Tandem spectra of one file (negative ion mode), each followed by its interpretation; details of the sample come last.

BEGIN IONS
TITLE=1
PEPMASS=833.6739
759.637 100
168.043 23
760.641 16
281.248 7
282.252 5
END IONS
Probably SM 39:0;O2, C44H91N2O6P, as [M+CH3COO]-. Confidence 0.71. Retention time: 16.5 min. Collision energy 30.
Assigned peaks: 168.043 C4H11NO4P- | 281.248 C18H33O2- | 759.637 C43H88N2O6P-

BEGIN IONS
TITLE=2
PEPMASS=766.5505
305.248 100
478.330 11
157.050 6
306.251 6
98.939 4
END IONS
Tentatively the lipid PE O-36:1 (C41H82NO7P, [M+Cl]-). Another ion of the same compound would help confirm this. Confidence 0.65. The spectrum may be mixed. Retention time: 16.6 min. Collision energy 30.
Assigned peaks: 157.050 C7H9O4- | 305.248 C20H33O2-

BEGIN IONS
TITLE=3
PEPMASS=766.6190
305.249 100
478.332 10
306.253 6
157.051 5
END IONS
Tentatively the lipid HexCer 39:2;O2 (C45H85NO8, [M-H]-). Confidence 0.62. The spectrum may be mixed. Retention time: 16.6 min. Collision energy 30.
Assigned peaks: 157.051 C7H9O4- | 305.249 C20H33O2-

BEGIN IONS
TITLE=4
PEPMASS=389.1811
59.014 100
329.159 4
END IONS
Composition C18H29O9-; not identified further. Confidence 0.97. The spectrum may be mixed. Retention time: 16.7 min. Collision energy 30.
Assigned peaks: 59.014 C2H3O2- | 329.159 C16H25O7-

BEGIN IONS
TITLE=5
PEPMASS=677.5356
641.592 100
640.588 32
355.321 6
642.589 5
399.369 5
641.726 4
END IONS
Reads as inorganic or metal-containing ion. Confidence 0.80. The spectrum may be mixed. Retention time: 16.7 min. Collision energy 30.

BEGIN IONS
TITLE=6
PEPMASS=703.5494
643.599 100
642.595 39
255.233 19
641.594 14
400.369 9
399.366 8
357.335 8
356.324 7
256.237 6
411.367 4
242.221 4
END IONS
Ion formula probably C43H75O7-. This scan alone may not settle the call. Some main peaks are unassigned, so the spectrum may be mixed. The spectrum may be mixed. Retention time: 16.7 min. Collision energy 30.

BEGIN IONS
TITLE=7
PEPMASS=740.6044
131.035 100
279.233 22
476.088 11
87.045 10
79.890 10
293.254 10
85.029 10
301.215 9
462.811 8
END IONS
Ion formula probably C43H82NO8-. Another ion of the same compound would help confirm this. Confidence 0.69. Retention time: 16.6 min. Collision energy 30.
Assigned peaks: 85.029 C4H5O2- | 87.045 C4H7O2- | 131.035 C5H7O4- | 279.233 C18H31O2-

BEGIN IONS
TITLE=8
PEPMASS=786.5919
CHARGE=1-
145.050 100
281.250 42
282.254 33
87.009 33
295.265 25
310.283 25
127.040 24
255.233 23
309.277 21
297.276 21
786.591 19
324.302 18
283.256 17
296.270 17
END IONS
No confident match or formula. The spectrum may be mixed. Retention time: 16.8 min. Collision energy 30.

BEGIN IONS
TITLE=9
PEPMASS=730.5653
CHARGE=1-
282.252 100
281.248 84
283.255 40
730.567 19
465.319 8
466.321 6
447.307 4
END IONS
Ion formula probably C41H79NO7P-. What was isolated is the M+2 isotope of that ion. Retention time: 16.5 min. Collision energy 30.

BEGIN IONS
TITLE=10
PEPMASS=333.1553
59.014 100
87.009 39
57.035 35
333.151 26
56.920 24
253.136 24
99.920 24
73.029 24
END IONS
Ion formula probably C15H25O8-. Confidence 0.57. Retention time: 16.6 min. Collision energy 30.
Assigned peaks: 57.035 C3H5O- | 59.014 C2H3O2- | 73.029 C3H5O2- | 87.009 C3H3O3-

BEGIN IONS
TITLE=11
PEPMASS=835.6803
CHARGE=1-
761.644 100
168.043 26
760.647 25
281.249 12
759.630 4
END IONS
Ion formula probably C54H91O6-. This scan alone may not settle the call. Confidence 0.83. Retention time: 16.5 min. Collision energy 30.
Assigned peaks: 168.043 C8H8O4-• | 281.249 C18H33O2- | 759.630 C51H83O4- | 761.644 C51H85O4-

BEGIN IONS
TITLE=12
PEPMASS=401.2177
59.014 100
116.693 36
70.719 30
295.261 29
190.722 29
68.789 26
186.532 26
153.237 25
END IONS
Composition C20H33O8-; not identified further. This scan alone may not settle the call. Some main peaks are unassigned, so the spectrum may be mixed. The spectrum may be mixed. Retention time: 16.6 min. Collision energy 30.

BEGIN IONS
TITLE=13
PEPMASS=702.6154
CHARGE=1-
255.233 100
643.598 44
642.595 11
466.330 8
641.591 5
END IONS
Ion formula probably C41H82NO7-. What was isolated is the M+2 isotope of that ion. Confidence 0.75. Retention time: 16.7 min. Collision energy 30.

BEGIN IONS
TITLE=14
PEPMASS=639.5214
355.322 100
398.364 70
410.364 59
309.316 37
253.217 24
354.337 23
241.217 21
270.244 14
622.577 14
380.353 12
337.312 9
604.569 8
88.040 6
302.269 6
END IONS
Tentative formulas, best first: C39H67N4O3- (score 0.10, explains 87%). Retention time: 16.7 min. Collision energy 30.

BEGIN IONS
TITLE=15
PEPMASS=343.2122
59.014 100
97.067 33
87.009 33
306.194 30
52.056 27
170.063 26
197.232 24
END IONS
Ion formula probably C18H31O6-. Confidence 0.65. The spectrum may be mixed. Retention time: 16.5 min. Collision energy 30.
Assigned peaks: 59.014 C2H3O2- | 87.009 C3H3O3- | 97.067 C6H9O-

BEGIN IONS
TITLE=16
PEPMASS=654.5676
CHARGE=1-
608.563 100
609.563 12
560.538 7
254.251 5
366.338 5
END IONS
Ion formula probably C39H76NO6-. This scan alone may not settle the call. Confidence 0.75. Retention time: 16.6 min. Collision energy 30.
Assigned peaks: 366.338 C23H44NO2- | 608.563 C38H74NO4-

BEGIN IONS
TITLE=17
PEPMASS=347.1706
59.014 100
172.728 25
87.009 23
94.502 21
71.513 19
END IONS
Composition C16H27O8-; not identified further. Confidence 0.98. Retention time: 16.7 min. Collision energy 30.
Assigned peaks: 59.014 C2H3O2- | 87.009 C3H3O3-

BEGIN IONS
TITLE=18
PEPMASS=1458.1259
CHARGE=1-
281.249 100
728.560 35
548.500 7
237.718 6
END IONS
Composition C82H159N2O14P2-; not identified further. Another ion of the same compound would help confirm this. Confidence 0.97. Retention time: 16.7 min. Collision energy 30.
Assigned peaks: 281.249 C18H33O2-

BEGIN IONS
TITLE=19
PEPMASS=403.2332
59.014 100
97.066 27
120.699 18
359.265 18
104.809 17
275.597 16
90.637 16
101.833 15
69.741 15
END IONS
Composition C20H35O8-; not identified further. Confidence 0.99. The spectrum may be mixed. Retention time: 16.8 min. Collision energy 30.
Assigned peaks: 59.014 C2H3O2- | 97.066 C6H9O-

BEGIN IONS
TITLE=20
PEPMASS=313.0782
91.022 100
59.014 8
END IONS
Tentative formulas, best first: C11H21O6S2- (score 0.42, explains 66%); C14H18ClN2O2S- (score 0.27, explains 72%). The spectrum may be mixed. Retention time: 16.6 min. Collision energy 30.

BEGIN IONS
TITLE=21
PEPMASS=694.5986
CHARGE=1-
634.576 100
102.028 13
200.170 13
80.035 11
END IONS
Ion formula probably C42H80NO6-. Confidence 0.86. Retention time: 16.8 min. Collision energy 30.
Assigned peaks: 80.035 CH6NO3- | 634.576 C40H76NO4-

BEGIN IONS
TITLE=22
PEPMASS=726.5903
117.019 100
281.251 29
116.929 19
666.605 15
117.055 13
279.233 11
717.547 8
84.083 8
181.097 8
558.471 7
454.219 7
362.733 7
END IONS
Not annotated. Retention time: 16.6 min. Collision energy 30.

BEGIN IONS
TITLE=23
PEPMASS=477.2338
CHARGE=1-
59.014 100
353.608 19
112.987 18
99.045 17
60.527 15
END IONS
Composition C22H37O11-; not identified further. This scan alone may not settle the call. Confidence 0.94. Retention time: 16.7 min. Collision energy 30.
Assigned peaks: 59.014 C2H3O2- | 99.045 C5H7O2-

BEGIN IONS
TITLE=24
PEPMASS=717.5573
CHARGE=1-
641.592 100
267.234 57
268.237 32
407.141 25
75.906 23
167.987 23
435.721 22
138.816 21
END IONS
Ion formula probably C44H75O7-. What was isolated is the M+2 isotope of that ion. Retention time: 16.7 min. Collision energy 30.

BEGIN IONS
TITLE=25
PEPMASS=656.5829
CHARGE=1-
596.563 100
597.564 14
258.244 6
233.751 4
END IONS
Tentatively the lipid Cer 38:0;O3 (C38H77NO4, [M+HCOO]-). Confidence 0.65. Retention time: 16.5 min. Collision energy 30.
Assigned peaks: 258.244 C15H32NO2- | 596.563 C37H74NO4-

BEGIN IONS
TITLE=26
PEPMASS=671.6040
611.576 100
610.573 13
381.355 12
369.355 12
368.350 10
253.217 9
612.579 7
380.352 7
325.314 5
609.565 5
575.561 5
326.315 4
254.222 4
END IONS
Ion formula probably C40H80NO6-. What was isolated is the M+1 isotope of that ion. The spectrum may be mixed. Retention time: 16.5 min. Collision energy 30.

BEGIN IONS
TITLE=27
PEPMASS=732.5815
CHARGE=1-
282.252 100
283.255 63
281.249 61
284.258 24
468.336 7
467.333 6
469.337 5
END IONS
Ion formula probably C41H81NO7P-. What was isolated is the M+2 isotope of that ion. Retention time: 16.8 min. Collision energy 30.

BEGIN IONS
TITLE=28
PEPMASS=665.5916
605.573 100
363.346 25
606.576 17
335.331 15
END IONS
Composition C41H78NO5-; not identified further. What was isolated is the M+1 isotope of that ion. The spectrum may be mixed. Retention time: 16.8 min. Collision energy 30.

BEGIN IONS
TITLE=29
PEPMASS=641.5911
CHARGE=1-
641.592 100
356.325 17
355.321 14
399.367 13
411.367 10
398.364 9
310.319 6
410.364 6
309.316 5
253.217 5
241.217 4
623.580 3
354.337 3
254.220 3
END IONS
Composition C39H78NO5-; not identified further. What was isolated is the M+1 isotope of that ion. Retention time: 16.7 min. Collision energy 30.

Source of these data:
Source: Caenorhabditis elegans
Mass spectrometer: Thermo Orbitrap ID-X Tribrid
Run details: time: day 1 adult; method: negative mode lipidomics, C18; material: whole worms (day 1 adults); genotype: wild type; medium: NGM plates with OP50, 51 mM NaCl; sample source: C.Elegans tissue
Title: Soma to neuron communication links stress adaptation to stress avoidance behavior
